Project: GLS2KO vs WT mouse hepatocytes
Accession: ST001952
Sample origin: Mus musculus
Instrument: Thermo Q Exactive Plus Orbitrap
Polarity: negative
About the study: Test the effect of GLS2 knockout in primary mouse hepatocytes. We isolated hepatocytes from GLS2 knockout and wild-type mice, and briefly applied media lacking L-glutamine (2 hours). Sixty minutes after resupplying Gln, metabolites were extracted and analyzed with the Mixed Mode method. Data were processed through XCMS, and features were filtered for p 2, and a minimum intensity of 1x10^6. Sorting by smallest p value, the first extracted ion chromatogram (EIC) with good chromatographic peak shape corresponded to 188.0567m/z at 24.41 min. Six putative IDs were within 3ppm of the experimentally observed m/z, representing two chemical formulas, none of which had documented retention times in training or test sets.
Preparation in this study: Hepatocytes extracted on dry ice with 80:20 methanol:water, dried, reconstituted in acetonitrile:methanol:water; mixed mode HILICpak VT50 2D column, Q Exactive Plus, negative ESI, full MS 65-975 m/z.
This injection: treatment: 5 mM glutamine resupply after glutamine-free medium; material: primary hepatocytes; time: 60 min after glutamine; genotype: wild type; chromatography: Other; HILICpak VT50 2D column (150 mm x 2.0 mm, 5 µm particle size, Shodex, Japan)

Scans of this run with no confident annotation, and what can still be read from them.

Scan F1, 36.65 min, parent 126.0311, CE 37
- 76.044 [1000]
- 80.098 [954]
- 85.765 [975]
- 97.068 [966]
Tentative composition C4H4N3O2-. Much of the strong signal is not assigned to this ion.

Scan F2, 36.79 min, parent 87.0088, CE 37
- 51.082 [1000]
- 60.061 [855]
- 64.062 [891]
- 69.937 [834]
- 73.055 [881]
Tentative composition C3H3O3-. Much of the strong signal is not assigned to this ion.

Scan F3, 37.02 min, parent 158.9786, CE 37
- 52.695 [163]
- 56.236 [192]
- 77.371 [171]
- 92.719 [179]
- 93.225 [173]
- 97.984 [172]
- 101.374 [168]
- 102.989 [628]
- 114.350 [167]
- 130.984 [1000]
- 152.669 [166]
Likely magnesium adduct ion: MgC3H3O6-. A better scan would help confirm this.

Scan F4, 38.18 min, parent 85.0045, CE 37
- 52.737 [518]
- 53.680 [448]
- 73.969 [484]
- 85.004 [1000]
Composition C2HN2O2-; not identified further. A better scan would help confirm this. Much of the strong signal is not assigned to this ion.

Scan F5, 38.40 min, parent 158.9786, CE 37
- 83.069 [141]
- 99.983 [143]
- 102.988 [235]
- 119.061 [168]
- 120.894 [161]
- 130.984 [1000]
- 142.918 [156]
Likely inorganic or metal-containing ion.

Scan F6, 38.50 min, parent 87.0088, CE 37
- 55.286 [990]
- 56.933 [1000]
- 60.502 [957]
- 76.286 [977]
Composition C3H3O3-; not identified further. A better scan would help confirm this. Much of the strong signal is not assigned to this ion.

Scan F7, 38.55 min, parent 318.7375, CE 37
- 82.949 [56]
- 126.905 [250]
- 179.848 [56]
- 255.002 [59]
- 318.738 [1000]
Likely inorganic or metal-containing ion.

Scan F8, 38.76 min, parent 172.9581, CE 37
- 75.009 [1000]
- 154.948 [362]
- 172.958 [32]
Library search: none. Formula: undetermined. Mass differences fit H2O to 154.948. The spectrum may be mixed.

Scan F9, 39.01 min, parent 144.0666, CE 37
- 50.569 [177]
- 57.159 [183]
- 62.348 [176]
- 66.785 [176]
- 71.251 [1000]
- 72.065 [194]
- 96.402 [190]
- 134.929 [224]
Composition C6H10NO3-; not identified further. A better scan would help confirm this. Much of the strong signal is not assigned to this ion.

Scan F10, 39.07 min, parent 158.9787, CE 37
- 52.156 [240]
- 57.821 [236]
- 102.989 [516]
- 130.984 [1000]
Likely magnesium adduct ion: MgC3H3O6-.

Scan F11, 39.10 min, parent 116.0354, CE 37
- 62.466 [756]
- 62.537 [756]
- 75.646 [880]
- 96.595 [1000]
Tentative composition C4H6NO3-. A better scan would help confirm this. Much of the strong signal is not assigned to this ion.

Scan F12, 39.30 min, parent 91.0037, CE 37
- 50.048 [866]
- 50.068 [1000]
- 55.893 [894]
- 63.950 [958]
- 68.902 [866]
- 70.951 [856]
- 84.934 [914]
Tentative composition C2H3O4-. Much of the strong signal is not assigned to this ion.

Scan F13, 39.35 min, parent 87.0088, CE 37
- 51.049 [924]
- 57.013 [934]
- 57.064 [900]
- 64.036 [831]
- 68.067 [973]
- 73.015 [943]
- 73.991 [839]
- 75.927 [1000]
Tentative composition C3H3O3-. Much of the strong signal is not assigned to this ion.

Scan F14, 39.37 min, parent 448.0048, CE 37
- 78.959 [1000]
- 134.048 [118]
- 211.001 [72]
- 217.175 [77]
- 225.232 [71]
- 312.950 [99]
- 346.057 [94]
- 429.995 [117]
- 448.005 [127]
Likely inorganic or metal-containing ion.

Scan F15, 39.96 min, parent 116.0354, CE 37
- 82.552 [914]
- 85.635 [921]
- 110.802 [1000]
Tentative composition C4H6NO3-. A better scan would help confirm this. Much of the strong signal is not assigned to this ion.

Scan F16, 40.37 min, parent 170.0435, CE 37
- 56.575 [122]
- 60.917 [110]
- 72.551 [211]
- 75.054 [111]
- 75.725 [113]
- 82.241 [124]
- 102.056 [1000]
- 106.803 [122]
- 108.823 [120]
Tentative composition C5H9NNaO4-. Another ion of the same compound would help confirm this. Much of the strong signal is not assigned to this ion.

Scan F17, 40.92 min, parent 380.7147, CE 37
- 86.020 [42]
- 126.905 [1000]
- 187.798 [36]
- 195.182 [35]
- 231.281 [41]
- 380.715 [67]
Likely inorganic or metal-containing ion.

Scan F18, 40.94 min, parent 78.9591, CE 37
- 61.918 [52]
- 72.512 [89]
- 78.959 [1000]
Tentative composition O3P-. May be an in-source fragment.

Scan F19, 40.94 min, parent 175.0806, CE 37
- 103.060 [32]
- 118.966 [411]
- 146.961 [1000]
Likely inorganic or metal-containing ion. The spectrum may be mixed.

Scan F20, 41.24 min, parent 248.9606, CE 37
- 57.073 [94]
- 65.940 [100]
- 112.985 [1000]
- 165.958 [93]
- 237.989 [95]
Likely inorganic or metal-containing ion.

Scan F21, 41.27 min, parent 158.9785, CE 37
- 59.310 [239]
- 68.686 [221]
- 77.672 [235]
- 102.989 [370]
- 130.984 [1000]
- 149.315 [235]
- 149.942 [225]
Likely magnesium adduct ion: MgC3H3O6-. A better scan would help confirm this.

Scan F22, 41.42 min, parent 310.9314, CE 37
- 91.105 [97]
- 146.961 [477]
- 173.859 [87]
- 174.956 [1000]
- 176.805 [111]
Likely inorganic or metal-containing ion.
